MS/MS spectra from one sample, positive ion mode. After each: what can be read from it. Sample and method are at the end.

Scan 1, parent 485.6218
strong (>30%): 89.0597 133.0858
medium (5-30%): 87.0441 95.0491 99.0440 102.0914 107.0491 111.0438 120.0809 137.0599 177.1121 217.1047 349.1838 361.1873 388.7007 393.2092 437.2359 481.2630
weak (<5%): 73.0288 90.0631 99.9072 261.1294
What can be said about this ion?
Low-mass fragments fit 137.0599 C8H9O2+, 133.0858 C6H13O3+, 111.0438 C6H7O2+, 102.0914 C5H12NO+, 99.0440 C5H7O2+, 95.0491 C6H7O+, 89.0597 C4H9O2+, 87.0441 C4H7O2+. Commonly read as 133.0858 (polyethylene glycol unit), 89.0597 (polyethylene glycol unit), though other structures fit. Eluted at 2.7 min.

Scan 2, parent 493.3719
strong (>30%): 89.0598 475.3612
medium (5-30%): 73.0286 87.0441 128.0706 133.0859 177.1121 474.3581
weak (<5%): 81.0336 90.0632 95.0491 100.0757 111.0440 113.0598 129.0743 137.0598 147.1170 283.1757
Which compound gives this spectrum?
C29H50NO5+; most likely C29H49NO5 as [M+H]+. No structure assigned. Class: Steroids and steroid derivatives. What was isolated is the M+1 isotope of that ion. Eluted at 2.7 min.

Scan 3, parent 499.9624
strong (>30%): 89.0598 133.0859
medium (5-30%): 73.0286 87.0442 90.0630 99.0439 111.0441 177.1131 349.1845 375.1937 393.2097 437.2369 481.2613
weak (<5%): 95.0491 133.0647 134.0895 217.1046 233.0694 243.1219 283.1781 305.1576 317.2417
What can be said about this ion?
Low-mass fragments fit 133.0859 C6H13O3+, 111.0441 C6H7O2+, 99.0439 C5H7O2+, 89.0598 C4H9O2+, 87.0442 C4H7O2+, 73.0286 C3H5O2+. Commonly read as 133.0859 (polyethylene glycol unit), 89.0598 (polyethylene glycol unit), though other structures fit. Eluted at 2.7 min.

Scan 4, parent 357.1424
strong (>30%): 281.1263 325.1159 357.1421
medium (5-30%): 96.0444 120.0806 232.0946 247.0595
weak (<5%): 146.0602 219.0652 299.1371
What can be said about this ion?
Best ion formula, uncertain: C17H22N2NaO5+. Eluted at 2.7 min.

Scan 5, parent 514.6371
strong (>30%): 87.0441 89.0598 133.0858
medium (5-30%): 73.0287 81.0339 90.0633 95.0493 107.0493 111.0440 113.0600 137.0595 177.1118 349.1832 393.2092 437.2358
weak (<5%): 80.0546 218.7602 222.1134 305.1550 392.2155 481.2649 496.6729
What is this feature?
Low-mass fragments fit 133.0858 C6H13O3+, 113.0600 C6H9O2+, 111.0440 C6H7O2+, 107.0493 C7H7O+, 95.0493 C6H7O+, 89.0598 C4H9O2+, 87.0441 C4H7O2+, 73.0287 C3H5O2+. Commonly read as 133.0858 (polyethylene glycol unit), 89.0598 (polyethylene glycol unit), though other structures fit. Eluted at 2.8 min.

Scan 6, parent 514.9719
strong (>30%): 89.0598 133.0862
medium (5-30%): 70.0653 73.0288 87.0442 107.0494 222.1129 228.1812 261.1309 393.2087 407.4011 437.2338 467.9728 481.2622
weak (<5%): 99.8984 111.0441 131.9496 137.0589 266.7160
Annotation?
Low-mass fragments fit 133.0862 C6H13O3+, 107.0494 C7H7O+, 89.0598 C4H9O2+, 87.0442 C4H7O2+, 73.0288 C3H5O2+, 70.0653 C4H8N+. Commonly read as 133.0862 (polyethylene glycol unit), 89.0598 (polyethylene glycol unit), though other structures fit. Eluted at 2.8 min.

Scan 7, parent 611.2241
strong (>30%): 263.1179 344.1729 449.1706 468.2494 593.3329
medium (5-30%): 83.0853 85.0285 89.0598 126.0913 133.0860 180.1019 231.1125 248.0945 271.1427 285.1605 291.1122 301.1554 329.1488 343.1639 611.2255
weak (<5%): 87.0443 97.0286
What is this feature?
Mass differences fit C6H10O5 to 449.1706. Low-mass fragments fit 133.0860 C6H13O3+, 126.0913 C7H12NO+, 89.0598 C4H9O2+, 85.0285 C4H5O2+, 83.0853 C6H11+. Commonly read as 89.0598 (polyethylene glycol unit), though other structures fit. Eluted at 2.8 min.

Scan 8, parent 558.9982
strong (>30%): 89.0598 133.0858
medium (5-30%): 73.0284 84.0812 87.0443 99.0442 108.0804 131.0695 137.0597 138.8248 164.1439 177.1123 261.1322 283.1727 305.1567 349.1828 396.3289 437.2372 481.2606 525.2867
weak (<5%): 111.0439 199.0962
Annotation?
Low-mass fragments fit 164.1439 C11H18N+, 133.0858 C6H13O3+, 108.0804 C7H10N+, 99.0442 C5H7O2+, 89.0598 C4H9O2+, 87.0443 C4H7O2+, 84.0812 C5H10N+, 73.0284 C3H5O2+. Commonly read as 133.0858 (polyethylene glycol unit), 89.0598 (polyethylene glycol unit), though other structures fit. Eluted at 2.8 min.

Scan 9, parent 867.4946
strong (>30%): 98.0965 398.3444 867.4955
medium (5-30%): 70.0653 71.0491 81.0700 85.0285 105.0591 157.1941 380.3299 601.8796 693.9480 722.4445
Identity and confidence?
Low-mass fragments fit 98.0965 C6H12N+, 85.0285 C4H5O2+, 81.0700 C6H9+, 71.0491 C4H7O+, 70.0653 C4H8N+. Eluted at 2.8 min.

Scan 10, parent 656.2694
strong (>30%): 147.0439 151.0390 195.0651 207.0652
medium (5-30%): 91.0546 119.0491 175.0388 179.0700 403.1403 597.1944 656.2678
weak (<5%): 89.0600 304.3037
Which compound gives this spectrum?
Formula candidates: C32H43NNaO12+ (score 0.23, explains 91%). Mass differences fit C3H9N to 597.1944. Low-mass fragments fit 91.0546 C7H7+. Eluted at 2.9 min.

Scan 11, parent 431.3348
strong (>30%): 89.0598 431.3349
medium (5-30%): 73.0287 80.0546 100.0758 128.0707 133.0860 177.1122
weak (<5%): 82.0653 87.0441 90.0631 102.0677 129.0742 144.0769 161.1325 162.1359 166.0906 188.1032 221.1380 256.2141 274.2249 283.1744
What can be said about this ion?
Low-mass fragments fit 161.1325 C12H17+, 133.0860 C6H13O3+, 128.0707 C6H10NO2+, 100.0758 C5H10NO+, 89.0598 C4H9O2+, 87.0441 C4H7O2+, 73.0287 C3H5O2+. Commonly read as 133.0860 (polyethylene glycol unit), 89.0598 (polyethylene glycol unit), though other structures fit. Eluted at 2.9 min.

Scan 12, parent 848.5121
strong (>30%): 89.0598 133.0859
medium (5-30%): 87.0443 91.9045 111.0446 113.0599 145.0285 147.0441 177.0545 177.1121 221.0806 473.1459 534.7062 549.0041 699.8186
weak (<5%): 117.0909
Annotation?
Low-mass fragments fit 133.0859 C6H13O3+, 113.0599 C6H9O2+, 111.0446 C6H7O2+, 89.0598 C4H9O2+, 87.0443 C4H7O2+. Commonly read as 133.0859 (polyethylene glycol unit), 89.0598 (polyethylene glycol unit), though other structures fit. Eluted at 2.9 min.

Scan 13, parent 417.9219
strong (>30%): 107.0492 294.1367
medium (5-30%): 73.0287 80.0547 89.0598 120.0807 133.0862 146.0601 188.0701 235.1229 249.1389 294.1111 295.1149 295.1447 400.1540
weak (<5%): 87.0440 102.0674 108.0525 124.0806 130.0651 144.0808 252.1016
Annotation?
Low-mass fragments fit 133.0862 C6H13O3+, 120.0807 C8H10N+, 107.0492 C7H7O+, 89.0598 C4H9O2+, 73.0287 C3H5O2+. Commonly read as 89.0598 (polyethylene glycol unit), though other structures fit. Eluted at 2.9 min.

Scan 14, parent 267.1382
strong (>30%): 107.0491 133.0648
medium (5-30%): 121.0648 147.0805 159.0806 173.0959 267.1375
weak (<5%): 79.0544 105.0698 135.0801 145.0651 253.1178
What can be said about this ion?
Fragment formulas: 133.0648 C9H9O+, 107.0491 C7H7O+. C18H19O2+; most likely C18H18O2 as [M+H]+. No structure assigned. Eluted at 2.9 min.
Ranked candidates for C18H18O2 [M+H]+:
  4b,5,6,10b,11,12-hexahydrochrysene-2,8-diol, Oc1ccc2c(c1)CCC1c3ccc(O)cc3CCC21 5%
  Oc1ccc2c(c1)CCC1(C2)Cc2ccc(O)cc2C1 5%
  Oc1ccc2c(c1)CC1(CC2)Cc2ccc(O)cc2C1 4%
  other 86%

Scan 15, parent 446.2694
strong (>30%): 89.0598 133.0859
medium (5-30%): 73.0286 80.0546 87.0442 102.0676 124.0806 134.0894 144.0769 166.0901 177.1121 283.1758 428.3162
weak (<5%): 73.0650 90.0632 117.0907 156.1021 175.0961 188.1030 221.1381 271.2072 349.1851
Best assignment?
Low-mass fragments fit 144.0769 C5H10N3O2+, 133.0859 C6H13O3+, 89.0598 C4H9O2+, 87.0442 C4H7O2+, 73.0286 C3H5O2+. Commonly read as 133.0859 (polyethylene glycol unit), 89.0598 (polyethylene glycol unit), though other structures fit. Eluted at 3.0 min.

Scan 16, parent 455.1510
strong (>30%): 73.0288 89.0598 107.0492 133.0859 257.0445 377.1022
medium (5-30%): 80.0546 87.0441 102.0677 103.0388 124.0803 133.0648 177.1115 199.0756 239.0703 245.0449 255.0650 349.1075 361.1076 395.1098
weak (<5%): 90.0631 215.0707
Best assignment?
Low-mass fragments fit 133.0859 C6H13O3+, 107.0492 C7H7O+, 103.0388 C4H7O3+, 89.0598 C4H9O2+, 87.0441 C4H7O2+, 73.0288 C3H5O2+. Commonly read as 133.0859 (polyethylene glycol unit), 89.0598 (polyethylene glycol unit), though other structures fit. Eluted at 3.0 min.

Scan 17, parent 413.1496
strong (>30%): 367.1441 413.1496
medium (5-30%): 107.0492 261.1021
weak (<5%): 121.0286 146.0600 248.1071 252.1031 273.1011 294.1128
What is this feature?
Main product ions: 367.1441 C24H19N2O2+, 261.1021 C17H13N2O+, 107.0492 C7H7O+. C25H21N2O4+; most likely C25H20N2O4 as [M+H]+. No structure assigned. Eluted at 3.0 min.

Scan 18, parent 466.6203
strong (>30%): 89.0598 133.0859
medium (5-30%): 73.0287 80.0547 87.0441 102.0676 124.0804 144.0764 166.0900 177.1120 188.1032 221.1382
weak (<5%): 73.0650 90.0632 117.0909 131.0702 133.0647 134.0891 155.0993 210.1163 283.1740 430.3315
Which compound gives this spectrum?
Low-mass fragments fit 144.0764 C5H10N3O2+, 133.0859 C6H13O3+, 89.0598 C4H9O2+, 87.0441 C4H7O2+, 73.0287 C3H5O2+. Commonly read as 133.0859 (polyethylene glycol unit), 89.0598 (polyethylene glycol unit), though other structures fit. Eluted at 3.0 min.

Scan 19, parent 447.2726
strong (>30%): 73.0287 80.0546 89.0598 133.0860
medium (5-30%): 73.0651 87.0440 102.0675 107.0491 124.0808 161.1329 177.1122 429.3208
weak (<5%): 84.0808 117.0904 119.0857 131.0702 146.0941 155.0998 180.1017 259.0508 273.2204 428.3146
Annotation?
Low-mass fragments fit 161.1329 C12H17+, 133.0860 C6H13O3+, 107.0491 C7H7O+, 89.0598 C4H9O2+, 87.0440 C4H7O2+, 73.0651 C4H9O+, 73.0287 C3H5O2+. Commonly read as 133.0860 (polyethylene glycol unit), 89.0598 (polyethylene glycol unit), though other structures fit. Eluted at 3.0 min.

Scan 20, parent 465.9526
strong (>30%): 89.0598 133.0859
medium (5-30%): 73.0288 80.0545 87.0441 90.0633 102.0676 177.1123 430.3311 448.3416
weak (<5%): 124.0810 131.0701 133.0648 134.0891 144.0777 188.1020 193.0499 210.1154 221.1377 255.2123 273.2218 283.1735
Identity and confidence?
Low-mass fragments fit 133.0859 C6H13O3+, 89.0598 C4H9O2+, 87.0441 C4H7O2+, 73.0288 C3H5O2+. Commonly read as 133.0859 (polyethylene glycol unit), 89.0598 (polyethylene glycol unit), though other structures fit. Eluted at 3.0 min.

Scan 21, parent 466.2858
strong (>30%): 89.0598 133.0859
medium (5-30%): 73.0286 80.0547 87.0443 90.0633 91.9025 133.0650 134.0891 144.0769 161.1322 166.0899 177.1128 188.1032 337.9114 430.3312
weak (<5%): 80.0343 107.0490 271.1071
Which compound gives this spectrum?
Low-mass fragments fit 161.1322 C12H17+, 144.0769 C5H10N3O2+, 133.0859 C6H13O3+, 89.0598 C4H9O2+, 87.0443 C4H7O2+, 73.0286 C3H5O2+. Commonly read as 133.0859 (polyethylene glycol unit), 89.0598 (polyethylene glycol unit), though other structures fit. Eluted at 3.1 min.

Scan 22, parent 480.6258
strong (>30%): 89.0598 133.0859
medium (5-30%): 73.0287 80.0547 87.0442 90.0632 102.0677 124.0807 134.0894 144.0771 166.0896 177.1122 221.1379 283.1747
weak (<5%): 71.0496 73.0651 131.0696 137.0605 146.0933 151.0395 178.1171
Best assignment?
Low-mass fragments fit 144.0771 C5H10N3O2+, 133.0859 C6H13O3+, 89.0598 C4H9O2+, 87.0442 C4H7O2+, 73.0287 C3H5O2+. Commonly read as 133.0859 (polyethylene glycol unit), 89.0598 (polyethylene glycol unit), though other structures fit. Eluted at 3.1 min.

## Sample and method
Listed for the study as a whole: Homo sapiens, Solanum lycopersicum
Mass spectrometer: Q Exactive
Extract: 70/30 methanol/water, SPE
Method: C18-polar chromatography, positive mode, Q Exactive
Group: mixture percent fecal 1_fecal 2_tomato_serum: 50_50_0_0
Material: mixture of extracts
Data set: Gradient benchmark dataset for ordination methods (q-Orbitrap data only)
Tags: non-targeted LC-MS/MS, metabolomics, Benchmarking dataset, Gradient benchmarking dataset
